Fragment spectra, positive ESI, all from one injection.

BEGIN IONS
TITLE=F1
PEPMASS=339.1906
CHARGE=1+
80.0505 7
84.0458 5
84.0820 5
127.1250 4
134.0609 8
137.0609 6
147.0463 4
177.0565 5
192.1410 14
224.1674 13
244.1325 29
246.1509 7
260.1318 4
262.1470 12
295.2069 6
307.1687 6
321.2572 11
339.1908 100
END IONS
Low-mass fragments fit 137.0609 C8H9O2+, 80.0505 C5H6N+. Formula: undetermined. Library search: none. Retention time: 2.4 min.

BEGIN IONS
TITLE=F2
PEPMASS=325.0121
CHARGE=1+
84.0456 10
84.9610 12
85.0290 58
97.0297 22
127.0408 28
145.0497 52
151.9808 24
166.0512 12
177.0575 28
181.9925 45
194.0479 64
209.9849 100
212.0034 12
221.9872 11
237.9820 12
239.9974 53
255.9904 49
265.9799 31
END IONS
Low-mass fragments fit 85.0290 C4H5O2+. Formula: undetermined. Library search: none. Retention time: 2.2 min.

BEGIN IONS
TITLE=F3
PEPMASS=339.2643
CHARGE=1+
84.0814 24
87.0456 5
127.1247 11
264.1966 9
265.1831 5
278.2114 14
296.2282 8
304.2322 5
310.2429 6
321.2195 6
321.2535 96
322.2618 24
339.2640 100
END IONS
Likely formula C19H34N2O3 ([M+H]+, ion C19H35N2O3+). (p = 0.79). Retention time: 2.2 min.
Fragment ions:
  84.0814 C5H10N+
  264.1966 C16H26NO2+ (loss of C3H9NO)
  278.2114 C17H28NO2+ (loss of C2H7NO)
  321.2535 C19H33N2O2+ (loss of H2O)
  322.2618 C19H34N2O2+•
  339.2640 C19H35N2O3+ (precursor)
Chance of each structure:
  C=C1CCCC2(C)CC3OC(=O)C(CNC(CC)CO)C3CC12 as [M+NH4]+ 0.11
  O=C(C1CCCCC1)C1CCCN(CC2CCCCC2[NH+]([O-])O)C1 as [M+H]+ 0.05
  not listed 0.84

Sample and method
Source: Zea mays
Mass spectrometer: Q-Exactive
Health: healthy
Method: Q-Exactive LC-MS/MS
Dataset: 3D-Maize I
